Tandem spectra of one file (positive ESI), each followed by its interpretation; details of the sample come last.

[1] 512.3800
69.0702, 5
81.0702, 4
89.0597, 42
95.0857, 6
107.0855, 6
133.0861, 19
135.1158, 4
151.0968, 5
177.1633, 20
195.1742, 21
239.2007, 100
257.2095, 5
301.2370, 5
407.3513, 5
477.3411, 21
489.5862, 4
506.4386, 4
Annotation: Ranked ion formulas (unconfirmed): C25H54NO9+, score 0.48. Small ions: 133.0861 C6H13O3+, 107.0855 C8H11+, 95.0857 C7H11+, 89.0597 C4H9O2+, 69.0702 C5H9+. tR 5.2 min.

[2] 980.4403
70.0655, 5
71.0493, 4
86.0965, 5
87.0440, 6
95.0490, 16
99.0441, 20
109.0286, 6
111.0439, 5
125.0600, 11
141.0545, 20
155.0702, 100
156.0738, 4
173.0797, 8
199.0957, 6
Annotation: Small ions: 155.0702 C8H11O3+, 141.0545 C7H9O3+, 125.0600 C7H9O2+, 109.0286 C6H5O2+, 99.0441 C5H7O2+, 95.0490 C6H7O+, 87.0440 C4H7O2+, 86.0965 C5H12N+, 70.0655 C4H8N+. tR 5.2 min.

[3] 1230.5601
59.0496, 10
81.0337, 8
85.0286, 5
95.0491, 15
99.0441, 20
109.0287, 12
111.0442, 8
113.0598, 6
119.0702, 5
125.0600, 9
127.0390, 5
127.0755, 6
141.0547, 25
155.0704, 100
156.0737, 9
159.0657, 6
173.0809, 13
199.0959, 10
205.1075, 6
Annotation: Small ions: 155.0704 C8H11O3+, 141.0547 C7H9O3+, 127.0755 C7H11O2+, 127.0390 C6H7O3+, 125.0600 C7H9O2+, 113.0598 C6H9O2+, 111.0442 C6H7O2+, 109.0287 C6H5O2+, 99.0441 C5H7O2+, 95.0491 C6H7O+, 81.0337 C5H5O+, 59.0496 C3H7O+. tR 5.3 min.

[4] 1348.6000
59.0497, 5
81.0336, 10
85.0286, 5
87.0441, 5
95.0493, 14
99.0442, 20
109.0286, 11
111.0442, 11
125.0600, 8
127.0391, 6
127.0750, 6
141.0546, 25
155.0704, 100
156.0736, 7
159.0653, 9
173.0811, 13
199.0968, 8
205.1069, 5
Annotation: Small ions: 159.0653 C7H11O4+, 155.0704 C8H11O3+, 141.0546 C7H9O3+, 127.0391 C6H7O3+, 125.0600 C7H9O2+, 111.0442 C6H7O2+, 109.0286 C6H5O2+, 99.0442 C5H7O2+, 95.0493 C6H7O+, 87.0441 C4H7O2+, 85.0286 C4H5O2+, 81.0336 C5H5O+, 59.0497 C3H7O+. tR 5.3 min.

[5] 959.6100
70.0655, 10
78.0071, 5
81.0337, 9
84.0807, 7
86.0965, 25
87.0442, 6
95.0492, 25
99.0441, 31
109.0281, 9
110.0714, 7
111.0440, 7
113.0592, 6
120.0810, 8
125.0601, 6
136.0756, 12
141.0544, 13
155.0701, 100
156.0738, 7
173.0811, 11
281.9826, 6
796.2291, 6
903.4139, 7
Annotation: Small ions: 155.0701 C8H11O3+, 141.0544 C7H9O3+, 136.0756 C8H10NO+, 125.0601 C7H9O2+, 120.0810 C8H10N+, 111.0440 C6H7O2+, 110.0714 C5H8N3+, 99.0441 C5H7O2+, 95.0492 C6H7O+, 87.0442 C4H7O2+, 86.0965 C5H12N+, 84.0807 C5H10N+, 81.0337 C5H5O+, 70.0655 C4H8N+. tR 5.4 min.

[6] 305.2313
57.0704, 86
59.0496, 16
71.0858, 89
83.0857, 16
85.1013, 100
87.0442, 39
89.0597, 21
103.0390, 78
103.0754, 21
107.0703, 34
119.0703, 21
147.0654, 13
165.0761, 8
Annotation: Best ion formula, uncertain: C16H33O5+. (p = 0.62). tR 5.9 min.
Ranked candidates for C16H32O5 [M+H]+: 15% 2-[2-(2-decoxyethoxy)ethoxy]acetic acid, CCCCCCCCCCOCCOCCOCC(=O)O (in silico); 85% something else
Annotated peaks: 57.0704 = C4H9+; 59.0496 = C3H7O+; 71.0858 = C5H11+; 83.0857 = C6H11+; 85.1013 = C6H13+; 87.0442 = C4H7O2+; 89.0597 = C4H9O2+; 103.0390 = C4H7O3+; 103.0754 = C5H11O2+; 107.0703 = C4H11O3+; 119.0703 = C5H11O3+; 147.0654 = C6H11O4+; 165.0761 = C6H13O5+

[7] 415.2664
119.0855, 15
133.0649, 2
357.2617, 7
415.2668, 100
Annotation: Tentatively 2-[2-[2-[2-(2-decoxyethoxy)ethoxy]ethoxy]ethoxy]acetic acid, CCCCCCCCCCOCCOCCOCCOCCOCC(=O)O or a related isomer (C20H40O7, [M+Na]+). This ion alone may not settle the call. (p = 0.61). tR 6.0 min.
Annotated peaks: 119.0855 = C9H11+; 133.0649 = C9H9O+; 357.2617 = C18H38NaO5+ (C2H2O2 lost); 415.2668 = C20H40NaO7+ (precursor)

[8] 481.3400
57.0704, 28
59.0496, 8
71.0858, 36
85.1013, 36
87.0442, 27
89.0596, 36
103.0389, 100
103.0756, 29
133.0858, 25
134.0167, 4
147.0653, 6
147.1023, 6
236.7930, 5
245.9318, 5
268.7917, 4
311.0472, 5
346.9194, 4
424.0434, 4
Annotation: Small ions: 147.0653 C6H11O4+, 133.0858 C6H13O3+, 103.0756 C5H11O2+, 103.0389 C4H7O3+, 89.0596 C4H9O2+, 87.0442 C4H7O2+, 85.1013 C6H13+, 71.0858 C5H11+, 59.0496 C3H7O+, 57.0704 C4H9+. tR 6.0 min.

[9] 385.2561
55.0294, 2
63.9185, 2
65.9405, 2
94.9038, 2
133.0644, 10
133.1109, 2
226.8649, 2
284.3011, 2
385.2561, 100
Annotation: The ion is C19H38NaO6+. This ion alone may not settle the call. tR 6.3 min.

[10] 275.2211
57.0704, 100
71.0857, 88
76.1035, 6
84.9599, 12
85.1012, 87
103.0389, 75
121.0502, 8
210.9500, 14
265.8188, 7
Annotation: Likely formula C15H30O4 ([M+H]+, ion C15H31O4+). (p = 0.71). tR 6.3 min.
Annotated peaks: 57.0704 = C4H9+; 71.0857 = C5H11+; 85.1012 = C6H13+; 103.0389 = C4H7O3+; 121.0502 = C4H9O4+

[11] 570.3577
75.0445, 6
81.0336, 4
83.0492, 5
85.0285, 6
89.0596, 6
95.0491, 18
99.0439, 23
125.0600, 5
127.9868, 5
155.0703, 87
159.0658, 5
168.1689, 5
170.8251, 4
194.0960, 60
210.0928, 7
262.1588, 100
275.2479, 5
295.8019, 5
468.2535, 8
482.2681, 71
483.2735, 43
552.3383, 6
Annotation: Small ions: 155.0703 C8H11O3+, 125.0600 C7H9O2+, 99.0439 C5H7O2+, 95.0491 C6H7O+, 89.0596 C4H9O2+, 85.0285 C4H5O2+, 75.0445 C3H7O2+. tR 6.3 min.

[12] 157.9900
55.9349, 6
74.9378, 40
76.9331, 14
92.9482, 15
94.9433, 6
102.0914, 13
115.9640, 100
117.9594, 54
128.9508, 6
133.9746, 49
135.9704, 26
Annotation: Reads as inorganic or metal-containing ion. (p = 0.80). tR 7.7 min.

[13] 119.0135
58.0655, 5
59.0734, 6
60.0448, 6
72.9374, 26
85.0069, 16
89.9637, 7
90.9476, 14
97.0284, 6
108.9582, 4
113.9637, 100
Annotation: No annotation. tR 12.0 min.

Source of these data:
Organism: Homo sapiens
MS platform: Q Exactive
Preparation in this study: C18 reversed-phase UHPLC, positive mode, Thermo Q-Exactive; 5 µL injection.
Sample metadata: method: C18 reversed-phase, positive mode, Q Exactive; time: 16:00
Title: SEED - - part 1 Jan 2018
MassIVE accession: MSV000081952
